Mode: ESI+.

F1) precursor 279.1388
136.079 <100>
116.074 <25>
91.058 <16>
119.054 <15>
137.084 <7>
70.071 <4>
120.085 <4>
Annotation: Ranked ion formulas (unconfirmed): C11H23N2O4S+, score 0.18. Eluted at 139 s.

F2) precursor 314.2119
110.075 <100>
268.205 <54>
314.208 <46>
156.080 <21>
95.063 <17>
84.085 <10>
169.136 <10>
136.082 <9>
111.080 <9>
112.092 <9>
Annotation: Ion formula probably C15H28N3O4+. This scan alone may not settle the call. Much of the strong signal is not assigned to this ion. Eluted at 150 s.

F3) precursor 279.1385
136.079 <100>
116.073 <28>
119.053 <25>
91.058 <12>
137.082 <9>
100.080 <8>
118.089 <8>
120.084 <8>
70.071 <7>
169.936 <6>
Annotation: Ranked ion formulas (unconfirmed): C11H23N2O4S+, score 0.19. Eluted at 127 s.

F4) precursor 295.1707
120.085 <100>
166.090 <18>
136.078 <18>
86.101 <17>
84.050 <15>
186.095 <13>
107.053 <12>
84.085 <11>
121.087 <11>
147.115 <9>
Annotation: Ranked ion formulas (unconfirmed): C12H27N2O4S+, score 0.11. Eluted at 160 s.

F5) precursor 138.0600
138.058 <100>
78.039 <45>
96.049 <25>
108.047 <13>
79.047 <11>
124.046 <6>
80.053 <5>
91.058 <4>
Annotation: Precursor loses C2H2O to 96.049, C2H4O2 to 78.039. Eluted at 146 s.

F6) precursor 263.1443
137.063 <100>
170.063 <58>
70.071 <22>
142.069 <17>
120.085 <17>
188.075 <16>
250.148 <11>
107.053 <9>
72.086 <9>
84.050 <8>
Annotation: Ranked ion formulas (unconfirmed): C11H23N2O3S+, score 0.30. Eluted at 158 s.

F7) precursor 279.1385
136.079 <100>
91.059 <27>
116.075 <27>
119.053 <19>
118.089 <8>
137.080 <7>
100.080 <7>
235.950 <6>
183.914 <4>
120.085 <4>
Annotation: Ranked ion formulas (unconfirmed): C11H23N2O4S+, score 0.16. Eluted at 125 s.

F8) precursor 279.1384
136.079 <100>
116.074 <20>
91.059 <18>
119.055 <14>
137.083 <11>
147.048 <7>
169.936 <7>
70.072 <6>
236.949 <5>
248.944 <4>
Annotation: Ranked ion formulas (unconfirmed): C11H23N2O4S+, score 0.15. Eluted at 106 s.

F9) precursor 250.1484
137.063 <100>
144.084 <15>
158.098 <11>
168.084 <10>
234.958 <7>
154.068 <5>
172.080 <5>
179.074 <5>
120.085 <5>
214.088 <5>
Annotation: Ranked ion formulas (unconfirmed): C11H24NO3S+, score 0.25. Eluted at 151 s.

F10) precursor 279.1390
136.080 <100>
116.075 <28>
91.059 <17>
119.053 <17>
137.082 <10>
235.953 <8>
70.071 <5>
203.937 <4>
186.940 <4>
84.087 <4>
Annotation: Ranked ion formulas (unconfirmed): C11H23N2O4S+, score 0.18. Eluted at 108 s.

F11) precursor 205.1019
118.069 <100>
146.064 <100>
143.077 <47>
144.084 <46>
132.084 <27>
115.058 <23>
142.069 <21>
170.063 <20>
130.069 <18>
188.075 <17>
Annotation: Ranked ion formulas (unconfirmed): C8H17N2O2S+, score 0.89. The first would be C8H16N2O2S as [M+H]+. Under C8H17N2O2S+: peaks explained: 188.075 C8H14NO2S+, 170.063 C8H12NOS+, 146.064 C6H12NOS+, 144.084 C7H14NS+, 142.069 C7H12NS+, 132.084 C6H14NS+, 130.069 C6H12NS+, 118.069 C5H12NS+, 115.058 C6H11S+. Precursor loses NH3 to 188.075, C2H5NO2 to 130.069. Eluted at 141 s.

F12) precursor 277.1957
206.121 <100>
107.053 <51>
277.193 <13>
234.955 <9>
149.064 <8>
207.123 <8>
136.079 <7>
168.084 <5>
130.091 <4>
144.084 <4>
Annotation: Ranked ion formulas (unconfirmed): C13H29N2O2S+, score 0.38. Eluted at 157 s.

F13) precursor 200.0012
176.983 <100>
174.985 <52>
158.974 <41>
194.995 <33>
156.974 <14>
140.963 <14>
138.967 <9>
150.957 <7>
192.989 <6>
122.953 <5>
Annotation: Reads as inorganic or metal-containing ion. Estimated probability 0.80. Eluted at 117 s.

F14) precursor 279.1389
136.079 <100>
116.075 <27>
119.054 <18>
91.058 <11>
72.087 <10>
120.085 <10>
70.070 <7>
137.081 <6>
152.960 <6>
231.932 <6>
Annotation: Ranked ion formulas (unconfirmed): C11H23N2O4S+, score 0.16. Eluted at 101 s.

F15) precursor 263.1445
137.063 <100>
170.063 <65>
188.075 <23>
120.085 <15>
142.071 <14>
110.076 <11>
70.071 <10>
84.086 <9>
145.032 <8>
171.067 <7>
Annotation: Ranked ion formulas (unconfirmed): C11H23N2O3S+, score 0.23. Eluted at 159 s.

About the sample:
Organism or sample type: Mus musculus
Mass spectrometer: impact
Run details: infection phase: pre; method: LC-MS C18 positive ESI, maXis Impact; health: Chagas disease (infected); material: feces; treatment: Trypanosoma cruzi infection (CL+Luc); extract: 50% methanol; time: day 0 post-infection; latitude and longitude as deposited: 32.84 N, 117.26 W
